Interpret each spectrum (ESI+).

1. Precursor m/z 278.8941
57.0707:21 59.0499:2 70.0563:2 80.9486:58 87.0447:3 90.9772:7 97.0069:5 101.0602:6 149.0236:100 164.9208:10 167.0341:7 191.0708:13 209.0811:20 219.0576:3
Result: Low-mass fragments fit 57.0707 C4H9+. No formula scored well. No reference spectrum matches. The spectrum may be mixed. Retention 0.1 min. CE 27.5.

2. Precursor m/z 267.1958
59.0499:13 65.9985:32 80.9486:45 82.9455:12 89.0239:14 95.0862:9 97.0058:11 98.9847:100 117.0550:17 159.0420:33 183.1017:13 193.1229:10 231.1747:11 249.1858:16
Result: Best ion formula, uncertain: C16H27O3+. Much of the strong signal is not assigned to this ion. The spectrum may be mixed. Retention 1.2 min. CE 27.5.

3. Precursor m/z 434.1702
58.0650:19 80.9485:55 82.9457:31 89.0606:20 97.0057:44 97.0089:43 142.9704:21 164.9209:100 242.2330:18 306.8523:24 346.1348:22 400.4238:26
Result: Low-mass fragments fit 89.0606 C4H9O2+, 58.0650 C3H8N+. Possible markers: 89.0606 (polyethylene glycol unit). No formula scored well. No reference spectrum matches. Retention 2.0 min. CE 27.5.

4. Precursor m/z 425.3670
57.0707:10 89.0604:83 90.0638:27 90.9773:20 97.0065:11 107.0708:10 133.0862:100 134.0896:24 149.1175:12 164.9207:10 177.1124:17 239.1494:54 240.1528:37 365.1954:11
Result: Likely Laureth-5, CCCCCCCCCCCCOCCOCCOCCOCCOCCO or a close isomer (C22H46O6, [M+NH4]+). Likely class: Organooxygen compounds. What was isolated is the M+1 isotope of that ion. Retention 2.2 min. CE 27.5.

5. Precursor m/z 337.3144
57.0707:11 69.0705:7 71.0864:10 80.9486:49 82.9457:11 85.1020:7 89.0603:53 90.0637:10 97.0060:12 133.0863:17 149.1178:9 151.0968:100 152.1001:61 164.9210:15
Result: [M+NH4]+ of C18H38O4; a weak lead is Triethylene Glycol Monododecyl Ether, CCCCCCCCCCCCOCCOCCOCCO or something close to it. Likely class: Organooxygen compounds. What was isolated is the M+1 isotope of that ion. Retention 2.5 min. CE 27.5.

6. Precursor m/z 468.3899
80.9485:59 89.0603:94 90.9773:22 97.0055:17 109.1016:10[C8H13+] 128.9538:42 133.0863:100 158.9646:13 164.9211:15 177.1124:13 206.8943:22 216.9230:32 239.1494:12[C10H23O6+] 283.1759:24[C12H27O7+]
Result: Likely formula C24H50O7 ([M+NH4]+, ion C24H54NO7+). Likely class: Organooxygen compounds. Retention 5.3 min. CE 27.5.
Candidates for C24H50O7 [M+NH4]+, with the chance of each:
Hexaethylene glycol monododecyl ether, CCCCCCCCCCCCOCCOCCOCCOCCOCCOCCO: 19%
not listed: 81%

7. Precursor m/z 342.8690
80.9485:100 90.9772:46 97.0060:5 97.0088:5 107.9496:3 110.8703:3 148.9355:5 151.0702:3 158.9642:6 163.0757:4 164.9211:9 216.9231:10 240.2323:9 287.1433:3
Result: Likely inorganic or metal-containing ion. Retention 7.9 min. CE 27.5.

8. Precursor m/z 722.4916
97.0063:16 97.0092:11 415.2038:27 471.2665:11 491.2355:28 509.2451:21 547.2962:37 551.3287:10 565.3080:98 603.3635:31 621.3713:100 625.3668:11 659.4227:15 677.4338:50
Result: Neutral losses: C2H7N to 677.4338. No formula scored well. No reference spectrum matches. Retention 8.1 min. CE 27.5.

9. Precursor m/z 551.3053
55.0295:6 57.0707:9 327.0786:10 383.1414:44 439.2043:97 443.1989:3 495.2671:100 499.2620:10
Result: Low-mass fragments fit 57.0707 C4H9+, 55.0295 C2H3N2+. No formula scored well. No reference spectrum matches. Retention 10.7 min. CE 27.5.

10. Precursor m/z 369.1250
80.9485:3 82.9454:1 84.8648:1 96.9224:11 97.0085:3 106.9511:2 128.9537:1 143.1678:1 157.8523:1 164.9208:29 232.9083:19 306.2791:3 327.0786:100[C18H16O4P+ (loss of C3H6)] 369.1252:2[C21H22O4P+ precursor]
Result: Best ion formula, uncertain: C21H22O4P+. This spectrum alone may not be enough to confirm it. Retention 10.9 min. CE 27.5.
Candidates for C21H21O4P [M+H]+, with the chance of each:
2-Isopropylphenyl diphenyl phosphate, CC(C)c1ccccc1OP(=O)(Oc1ccccc1)Oc1ccccc1: 10%
not listed: 90%

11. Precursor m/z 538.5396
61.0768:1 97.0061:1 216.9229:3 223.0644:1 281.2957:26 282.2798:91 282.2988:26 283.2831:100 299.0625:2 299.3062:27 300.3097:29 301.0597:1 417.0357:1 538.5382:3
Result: Composition C34H69N2O2+; not identified further. What was isolated is the M+1 isotope of that ion. Retention 11.6 min. CE 27.5.

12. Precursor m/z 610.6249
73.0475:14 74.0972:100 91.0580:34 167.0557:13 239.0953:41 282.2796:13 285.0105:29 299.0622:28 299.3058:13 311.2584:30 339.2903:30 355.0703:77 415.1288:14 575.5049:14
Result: Low-mass fragments fit 74.0972 C4H12N+. No formula scored well. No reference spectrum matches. The spectrum may be mixed. Retention 11.7 min. CE 27.5.

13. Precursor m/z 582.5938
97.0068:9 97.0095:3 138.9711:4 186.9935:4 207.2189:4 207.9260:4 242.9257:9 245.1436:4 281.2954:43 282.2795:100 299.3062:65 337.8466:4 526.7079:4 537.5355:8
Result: Ranked ion formulas (unconfirmed): C36H76N3O2+, score 0.12. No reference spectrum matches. Retention 12.7 min. CE 27.5.

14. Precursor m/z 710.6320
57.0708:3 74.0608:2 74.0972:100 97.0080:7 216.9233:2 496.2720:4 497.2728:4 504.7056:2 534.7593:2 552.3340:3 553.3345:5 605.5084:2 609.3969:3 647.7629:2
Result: Low-mass fragments fit 74.0972 C4H12N+. Ranked ion formulas (unconfirmed): C43H84NO6+, score 0.26. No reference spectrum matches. Retention 14.1 min. CE 27.5.

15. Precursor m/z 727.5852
81.0707:5[C6H9+] 90.9773:4 95.0862:4[C7H11+] 97.0065:7 97.1019:5[C7H13+] 135.1171:5[C10H15+] 141.1277:4[C9H17O+] 237.2218:4[C16H29O+] 451.3793:21 473.3613:24[C28H50NaO4+] 473.3932:4 547.4739:9 569.4557:14[C35H62NaO4+] 727.5858:100[C44H80NaO6+ precursor]
Result: Best ion formula, uncertain: C44H80NaO6+. Retention 15.4 min. CE 27.5.

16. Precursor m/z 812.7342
57.0708:21[C4H9+] 69.0707:13[C5H9+] 71.0863:25[C5H11+] 81.0706:22[C6H9+] 83.0862:17[C6H11+] 95.0860:31[C7H11+] 97.0077:20 97.1018:16[C7H13+] 109.1018:22[C8H13+] 121.1017:14[C9H13+] 123.1172:13[C9H15+] 521.4570:78 523.4731:100[C33H63O4+] 549.4891:50
Result: Best ion formula, uncertain: C49H98NO7+. Retention 16.0 min. CE 27.5.

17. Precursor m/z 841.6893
81.0706:2[C6H9+] 83.0863:2[C6H11+] 95.0861:3[C7H11+] 97.1018:2[C7H13+] 109.1015:3[C8H13+] 293.2090:24[C16H30NaO3+] 319.2246:5[C18H32NaO3+] 321.2403:4[C18H34NaO3+] 549.4885:5 571.4690:4 585.4499:29[C35H62NaO5+] 587.4655:14[C35H64NaO5+] 613.4806:3[C37H66NaO5+] 841.6898:100[C51H94NaO7+ precursor]
Result: Best ion formula, uncertain: C51H94NaO7+. Retention 16.1 min. CE 27.5.

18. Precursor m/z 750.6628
57.0708:48[C4H9+] 71.0864:35[C5H11+] 81.0706:42[C6H9+] 83.0862:39[C6H11+] 88.1128:100 95.0861:34[C7H11+] 97.1018:24[C7H13+] 109.1016:24[C8H13+] 135.1172:24[C10H15+] 216.9230:48 226.9519:40 477.3947:68[C30H53O4+] 479.4108:39[C30H55O4+] 549.4887:70[C35H65O4+]
Result: Composition C46H88NO6+; not identified further. Likely class: Glycerolipids. A better scan would help confirm this. Retention 16.9 min. CE 27.5.

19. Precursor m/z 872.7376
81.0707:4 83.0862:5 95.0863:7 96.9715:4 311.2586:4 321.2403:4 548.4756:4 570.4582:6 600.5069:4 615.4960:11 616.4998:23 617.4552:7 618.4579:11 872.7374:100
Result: Composition C53H100NaO7+; not identified further. What was isolated is the M+1 isotope of that ion. Retention 17.1 min. CE 27.5.

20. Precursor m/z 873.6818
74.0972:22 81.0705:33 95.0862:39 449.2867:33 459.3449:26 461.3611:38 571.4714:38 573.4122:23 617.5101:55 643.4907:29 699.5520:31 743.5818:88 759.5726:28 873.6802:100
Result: Low-mass fragments fit 95.0862 C7H11+, 81.0705 C6H9+, 74.0972 C4H12N+. No formula scored well. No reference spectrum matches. Retention 17.2 min. CE 27.5.

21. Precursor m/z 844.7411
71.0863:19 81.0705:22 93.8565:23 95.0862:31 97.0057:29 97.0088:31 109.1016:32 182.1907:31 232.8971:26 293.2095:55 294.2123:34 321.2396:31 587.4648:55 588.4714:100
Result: Best ion formula, uncertain: C53H98NO6+. A better scan would help confirm this. Retention 17.2 min. CE 27.5.

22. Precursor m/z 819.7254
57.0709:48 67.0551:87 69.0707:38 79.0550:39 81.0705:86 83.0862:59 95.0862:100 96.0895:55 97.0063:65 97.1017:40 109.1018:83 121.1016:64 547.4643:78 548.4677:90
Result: Low-mass fragments fit 121.1016 C9H13+, 109.1018 C8H13+, 97.1017 C7H13+, 95.0862 C7H11+, 83.0862 C6H11+, 81.0705 C6H9+, 79.0550 C6H7+, 69.0707 C5H9+, 67.0551 C5H7+. No formula scored well. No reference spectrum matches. Retention 17.4 min. CE 27.5.

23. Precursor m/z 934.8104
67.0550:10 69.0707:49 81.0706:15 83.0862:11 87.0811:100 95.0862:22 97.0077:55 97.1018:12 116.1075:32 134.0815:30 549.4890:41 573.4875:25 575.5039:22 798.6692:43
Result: Low-mass fragments fit 134.0815 C5H12NO3+, 116.1075 C6H14NO+, 97.1018 C7H13+, 95.0862 C7H11+, 87.0811 C5H11O+, 83.0862 C6H11+, 81.0706 C6H9+, 69.0707 C5H9+, 67.0550 C5H7+. No formula scored well. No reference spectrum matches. Retention 18.1 min. CE 27.5.

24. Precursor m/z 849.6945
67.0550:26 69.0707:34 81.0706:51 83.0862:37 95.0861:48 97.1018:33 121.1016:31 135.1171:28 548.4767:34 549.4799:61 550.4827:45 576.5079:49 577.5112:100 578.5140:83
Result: Composition C53H94NaO6+; not identified further. A better scan would help confirm this. The spectrum may be mixed. Retention 19.1 min. CE 27.5.

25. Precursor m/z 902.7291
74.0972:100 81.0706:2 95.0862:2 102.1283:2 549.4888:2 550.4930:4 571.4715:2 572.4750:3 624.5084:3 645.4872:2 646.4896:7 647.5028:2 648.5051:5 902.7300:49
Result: Best ion formula, uncertain: C57H98NaO6+. What was isolated is the M+1 isotope of that ion. The spectrum may be mixed. Retention 19.2 min. CE 27.5.

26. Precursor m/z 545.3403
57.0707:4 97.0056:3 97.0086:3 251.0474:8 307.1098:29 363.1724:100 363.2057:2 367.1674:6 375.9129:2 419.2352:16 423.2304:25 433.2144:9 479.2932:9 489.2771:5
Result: Ranked ion formulas (unconfirmed): C32H50O5P+, score 0.20. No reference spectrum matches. Retention 19.4 min. CE 27.5.

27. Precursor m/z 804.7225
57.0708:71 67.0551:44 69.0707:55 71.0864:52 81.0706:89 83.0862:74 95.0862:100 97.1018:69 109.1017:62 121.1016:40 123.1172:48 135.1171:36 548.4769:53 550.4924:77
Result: Low-mass fragments fit 135.1171 C10H15+, 123.1172 C9H15+, 121.1016 C9H13+, 109.1017 C8H13+, 97.1018 C7H13+, 95.0862 C7H11+, 83.0862 C6H11+, 81.0706 C6H9+, 71.0864 C5H11+, 69.0707 C5H9+, 67.0551 C5H7+, 57.0708 C4H9+. No formula scored well. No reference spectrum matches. Retention 19.4 min. CE 27.5.

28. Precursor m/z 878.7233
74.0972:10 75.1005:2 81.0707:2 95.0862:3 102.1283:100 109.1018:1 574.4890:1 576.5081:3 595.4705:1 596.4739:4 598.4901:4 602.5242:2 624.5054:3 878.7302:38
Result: Low-mass fragments fit 102.1283 C6H16N+, 74.0972 C4H12N+. No formula scored well. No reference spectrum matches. The spectrum may be mixed. Retention 19.5 min. CE 27.5.

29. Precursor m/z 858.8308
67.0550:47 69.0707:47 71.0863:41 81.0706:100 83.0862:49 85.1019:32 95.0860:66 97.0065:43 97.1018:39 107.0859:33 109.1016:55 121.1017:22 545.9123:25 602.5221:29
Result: Low-mass fragments fit 121.1017 C9H13+, 109.1016 C8H13+, 107.0859 C8H11+, 97.1018 C7H13+, 95.0860 C7H11+, 85.1019 C6H13+, 83.0862 C6H11+, 81.0706 C6H9+, 71.0863 C5H11+, 69.0707 C5H9+, 67.0550 C5H7+. No formula scored well. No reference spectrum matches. Retention 20.5 min. CE 27.5.

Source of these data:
Species: Homo sapiens
Acquired on: Thermo Q Exactive Orbitrap
Treatment: adipogenic differentiation cocktail
Method: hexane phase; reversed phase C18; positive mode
Strain: TERT-hWA
Material: Adipocyte spheroids
Time: day 12
Extract: hexane phase
Title: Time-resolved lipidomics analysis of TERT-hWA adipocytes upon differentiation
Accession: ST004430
